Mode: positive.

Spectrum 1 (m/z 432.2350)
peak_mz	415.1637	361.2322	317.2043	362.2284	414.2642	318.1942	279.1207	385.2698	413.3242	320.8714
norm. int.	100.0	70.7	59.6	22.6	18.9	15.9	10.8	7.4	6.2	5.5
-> Best ion formula, uncertain: C24H34NO6+. This scan alone may not settle the call. Some main peaks are unassigned, so the spectrum may be mixed. Retention time: 944 s.

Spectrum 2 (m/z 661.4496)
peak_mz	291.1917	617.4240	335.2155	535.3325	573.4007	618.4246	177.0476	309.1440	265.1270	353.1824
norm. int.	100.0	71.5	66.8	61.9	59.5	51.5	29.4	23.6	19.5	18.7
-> Best ion formula, uncertain: C35H65O11+. This scan alone may not settle the call. Some main peaks are unassigned, so the spectrum may be mixed. Retention time: 868 s.

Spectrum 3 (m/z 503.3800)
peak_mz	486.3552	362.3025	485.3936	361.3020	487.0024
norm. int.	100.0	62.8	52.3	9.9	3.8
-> Best ion formula, uncertain: C30H51N2O4+. This scan alone may not settle the call. Confidence 0.60. Retention time: 932 s.
Peak assignments: 486.3552 = C30H48NO4+ | 362.3025 = C23H40NO2+

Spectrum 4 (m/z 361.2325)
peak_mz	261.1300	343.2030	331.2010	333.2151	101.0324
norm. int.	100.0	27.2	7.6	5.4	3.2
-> The ion is C20H34NaO4+. This ion alone may not settle the call. Some main peaks are unassigned, so the spectrum may be mixed. Retention time: 885 s.

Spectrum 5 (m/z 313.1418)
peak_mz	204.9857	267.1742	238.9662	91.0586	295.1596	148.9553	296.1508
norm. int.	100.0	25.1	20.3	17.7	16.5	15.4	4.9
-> The ion is C19H21O4+. This scan alone may not settle the call. Some main peaks are unassigned, so the spectrum may be mixed. Retention time: 808 s.

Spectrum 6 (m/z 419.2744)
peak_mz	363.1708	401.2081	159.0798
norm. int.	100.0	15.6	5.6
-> The ion is C23H40NaO5+. This ion alone may not settle the call. Some main peaks are unassigned, so the spectrum may be mixed. Retention time: 981 s.

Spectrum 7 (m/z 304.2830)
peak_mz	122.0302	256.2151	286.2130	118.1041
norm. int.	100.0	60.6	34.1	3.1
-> Best ion formula, uncertain: C17H38NO3+. This scan alone may not settle the call. Some main peaks are unassigned, so the spectrum may be mixed. Retention time: 827 s.

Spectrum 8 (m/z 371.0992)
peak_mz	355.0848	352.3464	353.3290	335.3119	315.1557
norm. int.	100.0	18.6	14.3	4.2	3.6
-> Likely siloxane background ion. This scan alone may not settle the call. Confidence 0.93. Retention time: 923 s.

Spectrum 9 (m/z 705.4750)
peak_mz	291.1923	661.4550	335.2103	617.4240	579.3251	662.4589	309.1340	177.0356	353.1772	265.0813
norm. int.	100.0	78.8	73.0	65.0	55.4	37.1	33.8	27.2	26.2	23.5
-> Best ion formula, uncertain: C37H69O12+. This scan alone may not settle the call. Some main peaks are unassigned, so the spectrum may be mixed. Retention time: 862 s.

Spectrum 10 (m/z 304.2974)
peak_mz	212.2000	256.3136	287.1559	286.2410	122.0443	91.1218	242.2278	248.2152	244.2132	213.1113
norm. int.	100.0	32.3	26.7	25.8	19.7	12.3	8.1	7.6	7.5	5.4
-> Best ion formula, uncertain: C21H38N+. This scan alone may not settle the call. Retention time: 957 s.

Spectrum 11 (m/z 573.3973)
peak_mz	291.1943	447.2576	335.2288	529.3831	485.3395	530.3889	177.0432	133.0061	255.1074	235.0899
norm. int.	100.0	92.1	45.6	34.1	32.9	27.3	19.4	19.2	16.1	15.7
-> Best ion formula, uncertain: C31H57O9+. This scan alone may not settle the call. Retention time: 887 s.

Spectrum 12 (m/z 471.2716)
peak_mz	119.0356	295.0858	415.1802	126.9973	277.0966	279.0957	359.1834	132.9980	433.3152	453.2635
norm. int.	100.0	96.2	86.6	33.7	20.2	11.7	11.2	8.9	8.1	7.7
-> Best ion formula, uncertain: C28H39O6+. This scan alone may not settle the call. Some main peaks are unassigned, so the spectrum may be mixed. Retention time: 889 s.

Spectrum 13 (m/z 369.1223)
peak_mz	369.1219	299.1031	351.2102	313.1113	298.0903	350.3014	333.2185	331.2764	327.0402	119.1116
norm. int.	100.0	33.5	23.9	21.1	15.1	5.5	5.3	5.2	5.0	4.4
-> The ion is C21H22O4P+. This scan alone may not settle the call. Retention time: 942 s.

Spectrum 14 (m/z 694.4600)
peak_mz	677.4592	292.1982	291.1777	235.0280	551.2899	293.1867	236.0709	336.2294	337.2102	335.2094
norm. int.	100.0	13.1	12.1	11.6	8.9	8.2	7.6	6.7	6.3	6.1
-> Candidate ion formulas, none certain: C37H64N3O9+ (score 0.18, explains 76%). Retention time: 952 s.

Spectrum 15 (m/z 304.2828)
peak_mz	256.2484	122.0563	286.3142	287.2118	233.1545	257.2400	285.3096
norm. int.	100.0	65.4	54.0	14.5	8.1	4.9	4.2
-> Best ion formula, uncertain: C17H38NO3+. This scan alone may not settle the call. Some main peaks are unassigned, so the spectrum may be mixed. Retention time: 891 s.

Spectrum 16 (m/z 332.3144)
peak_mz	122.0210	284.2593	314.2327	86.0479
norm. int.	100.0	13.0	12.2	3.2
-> Best ion formula, uncertain: C19H42NO3+. This scan alone may not settle the call. Some main peaks are unassigned, so the spectrum may be mixed. Retention time: 975 s.

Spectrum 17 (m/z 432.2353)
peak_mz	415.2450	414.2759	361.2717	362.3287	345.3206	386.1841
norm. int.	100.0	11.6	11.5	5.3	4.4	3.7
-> Best ion formula, uncertain: C24H34NO6+. This scan alone may not settle the call. Some main peaks are unassigned, so the spectrum may be mixed. Retention time: 814 s.

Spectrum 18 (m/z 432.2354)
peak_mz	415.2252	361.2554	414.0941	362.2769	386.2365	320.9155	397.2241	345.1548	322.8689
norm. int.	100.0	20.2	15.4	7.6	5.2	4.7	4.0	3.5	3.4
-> Best ion formula, uncertain: C24H34NO6+. This scan alone may not settle the call. Some main peaks are unassigned, so the spectrum may be mixed. Retention time: 881 s.

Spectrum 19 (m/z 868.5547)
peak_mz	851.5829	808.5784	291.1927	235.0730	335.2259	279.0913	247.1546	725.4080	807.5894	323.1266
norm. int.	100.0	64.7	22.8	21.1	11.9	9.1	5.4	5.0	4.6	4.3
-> Best ion formula, uncertain: C43H82NO16+. This scan alone may not settle the call. Retention time: 893 s.

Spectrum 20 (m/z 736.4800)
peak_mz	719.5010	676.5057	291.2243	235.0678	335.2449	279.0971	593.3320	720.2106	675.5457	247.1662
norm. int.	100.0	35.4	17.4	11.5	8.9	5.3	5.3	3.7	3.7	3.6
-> Best ion formula, uncertain: C37H70NO13+. This scan alone may not settle the call. Some main peaks are unassigned, so the spectrum may be mixed. Retention time: 927 s.

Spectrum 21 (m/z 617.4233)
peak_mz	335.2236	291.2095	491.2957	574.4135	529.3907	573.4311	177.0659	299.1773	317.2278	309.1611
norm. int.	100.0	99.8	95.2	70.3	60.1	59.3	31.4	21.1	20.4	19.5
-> The ion is C33H61O10+. This scan alone may not settle the call. Retention time: 874 s.

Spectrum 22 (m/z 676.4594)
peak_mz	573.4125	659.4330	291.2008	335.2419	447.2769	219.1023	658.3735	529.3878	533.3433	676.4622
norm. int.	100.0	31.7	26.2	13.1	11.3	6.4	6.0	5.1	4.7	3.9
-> The ion is C35H66NO11+. This scan alone may not settle the call. Retention time: 953 s.

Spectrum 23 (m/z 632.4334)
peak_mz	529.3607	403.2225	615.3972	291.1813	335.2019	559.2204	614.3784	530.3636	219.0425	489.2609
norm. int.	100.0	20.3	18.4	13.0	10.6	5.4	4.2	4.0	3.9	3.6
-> Best ion formula, uncertain: C33H62NO10+. This scan alone may not settle the call. Confidence 0.85. Retention time: 963 s.
Peak assignments: 529.3607 = C28H51NO8+• | 291.1813 = C17H25NO3+•

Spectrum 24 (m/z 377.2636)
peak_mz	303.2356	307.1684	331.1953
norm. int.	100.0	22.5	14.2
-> Best ion formula, uncertain: C21H38NaO4+. This scan alone may not settle the call. Some main peaks are unassigned, so the spectrum may be mixed. Retention time: 897 s.

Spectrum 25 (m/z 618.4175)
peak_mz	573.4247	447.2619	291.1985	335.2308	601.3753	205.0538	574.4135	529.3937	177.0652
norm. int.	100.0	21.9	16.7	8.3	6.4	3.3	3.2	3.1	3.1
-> Best ion formula, uncertain: C32H60NO10+. This scan alone may not settle the call. Retention time: 948 s.

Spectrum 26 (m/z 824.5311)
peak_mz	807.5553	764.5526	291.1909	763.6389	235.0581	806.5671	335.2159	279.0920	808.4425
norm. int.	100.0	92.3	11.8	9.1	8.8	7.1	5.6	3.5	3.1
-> The ion is C41H78NO15+. This scan alone may not settle the call. Some main peaks are unassigned, so the spectrum may be mixed. Retention time: 898 s.

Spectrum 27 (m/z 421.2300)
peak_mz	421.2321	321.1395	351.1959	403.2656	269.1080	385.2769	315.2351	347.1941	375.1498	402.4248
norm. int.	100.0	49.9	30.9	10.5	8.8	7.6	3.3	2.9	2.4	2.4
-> Best ion formula, uncertain: C18H39NaO7P+. Retention time: 851 s.

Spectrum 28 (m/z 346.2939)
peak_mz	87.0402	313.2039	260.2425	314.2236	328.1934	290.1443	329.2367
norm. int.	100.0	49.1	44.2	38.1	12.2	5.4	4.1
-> Best ion formula, uncertain: C19H40NO4+. This scan alone may not settle the call. Some main peaks are unassigned, so the spectrum may be mixed. Retention time: 859 s.

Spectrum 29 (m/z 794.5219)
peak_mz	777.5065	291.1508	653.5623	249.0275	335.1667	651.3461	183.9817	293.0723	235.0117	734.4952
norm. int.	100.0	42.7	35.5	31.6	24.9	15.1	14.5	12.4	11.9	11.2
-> The ion is C40H76NO14+. This scan alone may not settle the call. Retention time: 967 s.

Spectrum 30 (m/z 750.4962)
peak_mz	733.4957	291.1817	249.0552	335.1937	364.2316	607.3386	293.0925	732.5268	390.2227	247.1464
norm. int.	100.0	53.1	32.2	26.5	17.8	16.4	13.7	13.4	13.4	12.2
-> The ion is C38H72NO13+. This scan alone may not settle the call. Confidence 0.93. Retention time: 977 s.
Peak assignments: 733.4957 = C38H71NO12+• | 364.2316 = C17H34NO7+ | 291.1817 = C17H25NO3+• | 247.1464 = C19H19+

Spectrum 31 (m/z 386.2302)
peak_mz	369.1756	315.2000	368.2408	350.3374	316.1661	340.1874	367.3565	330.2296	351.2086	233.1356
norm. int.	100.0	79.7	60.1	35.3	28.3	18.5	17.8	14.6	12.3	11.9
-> Best ion formula, uncertain: C23H32NO4+. This scan alone may not settle the call. Some main peaks are unassigned, so the spectrum may be mixed. Retention time: 855 s.

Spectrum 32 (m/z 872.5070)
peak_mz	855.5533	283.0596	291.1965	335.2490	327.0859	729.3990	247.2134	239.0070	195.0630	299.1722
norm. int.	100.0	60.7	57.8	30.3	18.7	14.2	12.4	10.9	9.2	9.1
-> Best ion formula, uncertain: C48H74NO13+. This scan alone may not settle the call. Retention time: 947 s.

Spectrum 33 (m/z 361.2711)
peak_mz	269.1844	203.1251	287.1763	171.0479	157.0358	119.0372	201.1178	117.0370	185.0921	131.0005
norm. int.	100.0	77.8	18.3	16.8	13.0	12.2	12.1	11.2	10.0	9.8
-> Best ion formula, uncertain: C23H37O3+. This scan alone may not settle the call. Some main peaks are unassigned, so the spectrum may be mixed. Retention time: 943 s.

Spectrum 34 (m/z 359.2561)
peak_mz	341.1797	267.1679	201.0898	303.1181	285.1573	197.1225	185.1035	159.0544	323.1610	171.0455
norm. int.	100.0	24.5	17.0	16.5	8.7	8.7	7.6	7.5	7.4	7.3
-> Best ion formula, uncertain: C23H35O3+. Some main peaks are unassigned, so the spectrum may be mixed. Retention time: 838 s.

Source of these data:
Organism: Homo sapiens
Instrument: LTQ Orbitrap Velos
Preparation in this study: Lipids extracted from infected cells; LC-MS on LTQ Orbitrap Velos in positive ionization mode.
Sample metadata: dose: MOI 5; method: lipidomics, positive ionization, LTQ Orbitrap Velos; treatment: icSARS-CoV infection; strain: 2B4; time: 12 h post-infection; material: cells
Study: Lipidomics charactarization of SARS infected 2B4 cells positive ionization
Keywords: proteomics
